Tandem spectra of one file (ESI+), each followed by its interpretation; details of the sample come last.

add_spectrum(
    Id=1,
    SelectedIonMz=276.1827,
    peaks=[(85.029,999,"C4H5O2+"),(86.060,115,"C4H8NO+"),(108.966,220),(121.994,121),(136.078,112),(165.006,147),(179.080,121),(186.006,124),(217.107,195,"C10H17O5+"),(243.039,124)]
)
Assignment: Likely formula C13H25NO5 ([M+H]+, ion C13H26NO5+). A better scan would help confirm this. It comes off at 47 s.

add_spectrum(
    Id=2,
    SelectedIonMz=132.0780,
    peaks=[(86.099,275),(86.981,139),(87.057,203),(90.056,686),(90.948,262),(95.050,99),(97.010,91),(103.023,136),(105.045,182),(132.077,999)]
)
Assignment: Likely Creatine, CN(CC(=O)O)C(=N)N (C4H9N3O2, [M+H]+). It comes off at 49 s.

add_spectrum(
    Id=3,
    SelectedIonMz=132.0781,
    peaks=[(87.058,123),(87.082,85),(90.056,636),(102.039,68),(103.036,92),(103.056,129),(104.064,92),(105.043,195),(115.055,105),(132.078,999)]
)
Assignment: Composition C4H10N3O2+; not identified further. A better scan would help confirm this. It comes off at 51 s.

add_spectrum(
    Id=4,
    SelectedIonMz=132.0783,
    peaks=[(86.098,128),(87.060,61),(90.056,999,"C3H8NO2+"),(90.947,104),(95.053,115),(100.944,55),(103.055,204),(105.045,123),(113.962,69),(132.079,462)]
)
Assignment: Likely Creatine, CN(CC(=O)O)C(=N)N (C4H9N3O2, [M+H]+). Likely class: Carboxylic acids and derivatives. A better scan would help confirm this. It comes off at 52 s.
Possible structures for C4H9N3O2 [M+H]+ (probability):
- Creatine, CN(CC(=O)O)C(=N)N, p=0.72
- none of these, p=0.28

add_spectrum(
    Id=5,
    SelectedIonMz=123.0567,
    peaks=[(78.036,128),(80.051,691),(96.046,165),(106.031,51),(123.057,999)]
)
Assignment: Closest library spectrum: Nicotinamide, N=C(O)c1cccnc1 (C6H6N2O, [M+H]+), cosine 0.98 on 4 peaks; too weak to name it. No confident formula. Losses from the precursor: HCN to 96.046, HNCO to 80.051, CH3NO to 78.036. Fragments with one fitting formula: 80.051 C5H6N+. It comes off at 56 s.

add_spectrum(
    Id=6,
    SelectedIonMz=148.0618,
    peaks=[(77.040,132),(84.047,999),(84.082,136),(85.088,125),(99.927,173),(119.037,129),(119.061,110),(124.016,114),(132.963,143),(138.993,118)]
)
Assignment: Composition C5H10NO4+; not identified further. A better scan would help confirm this. Some main peaks are unassigned, so the spectrum may be mixed. It comes off at 57 s.

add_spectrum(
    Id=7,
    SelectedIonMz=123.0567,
    peaks=[(78.035,102,"C5H4N+"),(80.051,961,"C5H6N+"),(81.056,37),(96.046,187),(106.032,47),(123.056,999,"C6H7N2O+ (precursor)")]
)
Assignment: Tentatively Nicotinamide, NC(=O)c1cccnc1 (C6H6N2O, [M+H]+). A better scan would help confirm this. It comes off at 58 s.
Possible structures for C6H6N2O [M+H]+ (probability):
- Nicotinamide, NC(=O)c1cccnc1, p=0.67
- none of these, p=0.33

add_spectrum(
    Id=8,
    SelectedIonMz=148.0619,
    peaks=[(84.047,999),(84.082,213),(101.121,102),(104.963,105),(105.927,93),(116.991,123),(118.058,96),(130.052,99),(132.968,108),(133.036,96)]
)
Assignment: Best ion formula, uncertain: C5H10NO4+. A better scan would help confirm this. Some main peaks are unassigned, so the spectrum may be mixed. It comes off at 59 s.

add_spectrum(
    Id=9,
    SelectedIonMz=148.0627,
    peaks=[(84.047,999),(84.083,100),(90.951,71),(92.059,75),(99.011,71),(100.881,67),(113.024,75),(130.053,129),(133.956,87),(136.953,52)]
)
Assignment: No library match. No confident formula. Losses from the precursor: H2O to 130.053, CH2O2 + H2O to 84.047. It comes off at 60 s.

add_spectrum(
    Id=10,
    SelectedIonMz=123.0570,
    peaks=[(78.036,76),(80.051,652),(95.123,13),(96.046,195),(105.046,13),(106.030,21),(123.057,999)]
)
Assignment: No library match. No confident formula. Losses from the precursor: HCN to 96.046, HNCO to 80.051, CH3NO to 78.036. Fragments with one fitting formula: 96.046 C5H6NO+. It comes off at 63 s.

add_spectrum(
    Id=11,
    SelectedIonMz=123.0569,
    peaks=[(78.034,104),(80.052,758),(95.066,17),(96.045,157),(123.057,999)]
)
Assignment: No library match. No confident formula. Losses from the precursor: HCN to 96.045, HNCO to 80.052, CH3NO to 78.034. Fragments with one fitting formula: 78.034 C5H4N+. It comes off at 64 s.

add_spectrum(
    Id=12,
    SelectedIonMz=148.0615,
    peaks=[(84.046,999,"C4H6NO+"),(84.082,200),(97.012,108),(99.006,144),(102.057,225,"C4H8NO2+"),(105.049,74),(118.037,117),(119.071,135),(124.957,88),(130.066,74)]
)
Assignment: Likely formula C5H9NO4 ([M+H]+, ion C5H10NO4+). It comes off at 65 s.
Possible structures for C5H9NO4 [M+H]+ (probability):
- glutamic acid, NC(CCC(=O)O)C(=O)O, p=0.33
- threo-beta-Methylaspartic acid, CC(C(=O)O)C(N)C(=O)O, p=0.04
- 3-(Carboxymethylamino)propanoic acid, O=C(O)CCNCC(=O)O, p=0.03
- none of these, p=0.60

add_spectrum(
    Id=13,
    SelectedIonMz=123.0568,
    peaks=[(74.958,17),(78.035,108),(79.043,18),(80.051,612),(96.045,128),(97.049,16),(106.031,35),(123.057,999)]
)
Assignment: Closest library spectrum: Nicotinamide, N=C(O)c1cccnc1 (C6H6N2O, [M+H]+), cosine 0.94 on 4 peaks; too weak to name it. No confident formula. Losses from the precursor: HCN to 96.045, HNCO to 80.051, CH3NO to 78.035. Fragments with one fitting formula: 80.051 C5H6N+. It comes off at 65 s.

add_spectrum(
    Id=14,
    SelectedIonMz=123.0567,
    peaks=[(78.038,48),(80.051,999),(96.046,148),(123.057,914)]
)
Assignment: Best ion formula, uncertain: C6H7N2O+. A better scan would help confirm this. It comes off at 66 s.

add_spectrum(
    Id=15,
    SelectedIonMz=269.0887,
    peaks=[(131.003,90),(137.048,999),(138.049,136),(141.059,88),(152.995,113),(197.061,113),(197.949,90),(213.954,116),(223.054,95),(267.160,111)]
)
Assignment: Likely formula C10H12N4O5 ([M+H]+, ion C10H13N4O5+). It comes off at 68 s.
Possible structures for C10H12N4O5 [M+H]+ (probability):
- Allopurinol riboside, OCC1OC(n2ncc3c(O)ncnc32)C(O)C1O, p=0.15
- Inosine, O=c1nc[nH]c2c1ncn2C1OC(CO)C(O)C1O, p=0.08
- none of these, p=0.77

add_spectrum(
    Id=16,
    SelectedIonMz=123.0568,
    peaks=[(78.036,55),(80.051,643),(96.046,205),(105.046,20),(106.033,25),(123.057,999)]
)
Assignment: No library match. No confident formula. Losses from the precursor: HCN to 96.046, HNCO to 80.051. Fragments with one fitting formula: 96.046 C5H6NO+, 80.051 C5H6N+. It comes off at 69 s.

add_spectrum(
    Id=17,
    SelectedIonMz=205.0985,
    peaks=[(91.055,151,"C7H7+"),(117.063,202),(118.067,999),(130.066,199,"C9H8N+ indolylmethyl (quinolinium)"),(132.082,353,"C9H10N+"),(142.066,308,"C10H8N+"),(143.075,396),(144.080,356,"C10H10N+"),(146.061,380,"C9H8NO+"),(188.070,276,"C11H10NO2+")]
)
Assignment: Likely Tryptophan, NC(Cc1c[nH]c2ccccc12)C(=O)O (C11H12N2O2, [M+H]+). It comes off at 70 s.
Possible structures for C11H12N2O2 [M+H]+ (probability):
- Tryptophan, NC(Cc1c[nH]c2ccccc12)C(=O)O, p=0.70
- none of these, p=0.30

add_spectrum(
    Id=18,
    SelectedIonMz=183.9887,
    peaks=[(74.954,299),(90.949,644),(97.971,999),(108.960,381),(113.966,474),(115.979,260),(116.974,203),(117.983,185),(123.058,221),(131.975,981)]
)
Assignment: Likely inorganic or metal-containing ion. It comes off at 71 s.

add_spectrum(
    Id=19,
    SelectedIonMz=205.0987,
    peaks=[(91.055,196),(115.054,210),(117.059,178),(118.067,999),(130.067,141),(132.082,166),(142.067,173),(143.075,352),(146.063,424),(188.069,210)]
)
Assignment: Tentatively Tryptophan, NC(Cc1c[nH]c2ccccc12)C(=O)O (C11H12N2O2, [M+H]+). Some main peaks are unassigned, so the spectrum may be mixed. It comes off at 72 s.

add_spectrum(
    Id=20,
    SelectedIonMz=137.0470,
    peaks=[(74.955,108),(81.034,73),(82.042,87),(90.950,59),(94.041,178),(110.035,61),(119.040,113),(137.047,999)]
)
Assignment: Composition C5H5N4O+; not identified further. A better scan would help confirm this. It comes off at 73 s.

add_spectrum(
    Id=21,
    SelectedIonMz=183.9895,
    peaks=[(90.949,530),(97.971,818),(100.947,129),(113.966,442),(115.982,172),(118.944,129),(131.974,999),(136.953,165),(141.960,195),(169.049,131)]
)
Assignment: Likely inorganic or metal-containing ion. It comes off at 74 s.

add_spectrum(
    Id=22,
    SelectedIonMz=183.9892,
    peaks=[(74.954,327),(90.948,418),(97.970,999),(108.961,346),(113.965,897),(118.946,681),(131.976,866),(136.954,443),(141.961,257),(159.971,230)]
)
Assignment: Likely inorganic or metal-containing ion. It comes off at 77 s.

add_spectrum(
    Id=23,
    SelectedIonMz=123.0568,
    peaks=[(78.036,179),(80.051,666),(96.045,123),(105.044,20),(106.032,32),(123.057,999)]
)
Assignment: Best ion formula, uncertain: C6H7N2O+. A better scan would help confirm this. It comes off at 79 s.

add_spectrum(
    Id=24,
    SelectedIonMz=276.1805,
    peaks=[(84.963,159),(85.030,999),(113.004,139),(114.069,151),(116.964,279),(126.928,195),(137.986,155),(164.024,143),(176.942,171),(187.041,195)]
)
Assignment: Best ion formula, uncertain: C13H26NO5+. A better scan would help confirm this. Some main peaks are unassigned, so the spectrum may be mixed. It comes off at 80 s.

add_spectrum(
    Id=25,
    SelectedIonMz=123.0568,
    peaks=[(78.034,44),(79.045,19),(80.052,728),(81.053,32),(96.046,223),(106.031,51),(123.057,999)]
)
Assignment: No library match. No confident formula. Losses from the precursor: HCN to 96.046, HNCO to 80.052. Fragments with one fitting formula: 96.046 C5H6NO+. It comes off at 81 s.

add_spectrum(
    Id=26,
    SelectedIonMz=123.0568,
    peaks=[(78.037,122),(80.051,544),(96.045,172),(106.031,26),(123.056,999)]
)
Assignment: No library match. No confident formula. Losses from the precursor: HCN to 96.045, HNCO to 80.051. Fragments with one fitting formula: 80.051 C5H6N+. It comes off at 82 s.

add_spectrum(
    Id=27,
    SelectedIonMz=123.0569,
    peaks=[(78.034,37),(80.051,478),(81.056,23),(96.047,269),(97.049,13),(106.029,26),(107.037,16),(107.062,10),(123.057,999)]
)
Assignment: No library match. No confident formula. Losses from the precursor: HCN to 96.047, HNCO to 80.051. It comes off at 83 s.

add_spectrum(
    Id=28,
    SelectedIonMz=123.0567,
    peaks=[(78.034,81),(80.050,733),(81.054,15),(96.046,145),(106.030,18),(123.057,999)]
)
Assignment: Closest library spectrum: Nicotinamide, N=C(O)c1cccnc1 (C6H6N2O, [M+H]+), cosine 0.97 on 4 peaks; too weak to name it. No confident formula. Losses from the precursor: HCN to 96.046, HNCO to 80.050. Fragments with one fitting formula: 96.046 C5H6NO+, 80.050 C5H6N+. It comes off at 84 s.

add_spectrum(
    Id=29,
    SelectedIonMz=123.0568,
    peaks=[(78.034,34,"C5H4N+"),(80.051,729,"C5H6N+"),(81.054,20),(96.046,195,"C5H6NO+"),(106.028,39,"C6H4NO+"),(123.057,999,"C6H7N2O+ (precursor)")]
)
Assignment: Likely Nicotinamide, NC(=O)c1cccnc1 (C6H6N2O, [M+H]+). Likely class: Pyridines and derivatives. A better scan would help confirm this. It comes off at 86 s.
Possible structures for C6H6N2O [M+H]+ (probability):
- Nicotinamide, NC(=O)c1cccnc1, p=0.77
- none of these, p=0.23

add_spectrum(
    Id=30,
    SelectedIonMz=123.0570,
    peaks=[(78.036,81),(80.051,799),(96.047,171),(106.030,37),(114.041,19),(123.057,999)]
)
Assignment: Best ion formula, uncertain: C4H12O2P+. May be an in-source fragment. It comes off at 87 s.

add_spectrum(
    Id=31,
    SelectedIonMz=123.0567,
    peaks=[(78.034,82,"C5H4N+"),(79.044,17),(80.051,828,"C5H6N+"),(96.046,169,"C5H6NO+"),(105.047,19),(123.056,999,"C6H7N2O+ (precursor)")]
)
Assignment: Likely Nicotinamide, NC(=O)c1cccnc1 (C6H6N2O, [M+H]+). A better scan would help confirm this. It comes off at 88 s.
Possible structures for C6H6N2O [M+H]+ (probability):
- Nicotinamide, NC(=O)c1cccnc1, p=0.72
- none of these, p=0.28

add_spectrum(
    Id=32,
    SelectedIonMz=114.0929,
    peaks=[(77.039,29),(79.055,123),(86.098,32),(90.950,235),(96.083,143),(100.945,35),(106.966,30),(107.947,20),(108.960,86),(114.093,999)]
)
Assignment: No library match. No confident formula. Losses from the precursor: H2O to 96.083, CO to 86.098, H2O + NH3 to 79.055. It comes off at 90 s.

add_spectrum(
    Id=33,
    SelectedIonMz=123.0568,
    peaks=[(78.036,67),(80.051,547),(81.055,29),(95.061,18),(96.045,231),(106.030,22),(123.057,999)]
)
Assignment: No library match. No confident formula. Losses from the precursor: HCN to 96.045, HNCO to 80.051, CH3NO to 78.036. Fragments with one fitting formula: 80.051 C5H6N+. It comes off at 90 s.

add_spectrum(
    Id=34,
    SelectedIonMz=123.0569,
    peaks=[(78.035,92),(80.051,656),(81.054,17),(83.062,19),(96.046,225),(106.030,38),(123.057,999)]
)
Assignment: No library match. No confident formula. Losses from the precursor: HCN to 96.046, HNCO to 80.051, CH3NO to 78.035. Fragments with one fitting formula: 80.051 C5H6N+. It comes off at 91 s.

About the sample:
Sample origin: Mus musculus
Mass spectrometer: maXis
Preparation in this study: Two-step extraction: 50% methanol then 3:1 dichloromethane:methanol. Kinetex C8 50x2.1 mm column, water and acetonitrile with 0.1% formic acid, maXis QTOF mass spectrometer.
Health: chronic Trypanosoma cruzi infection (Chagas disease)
Material: heart tissue
Study: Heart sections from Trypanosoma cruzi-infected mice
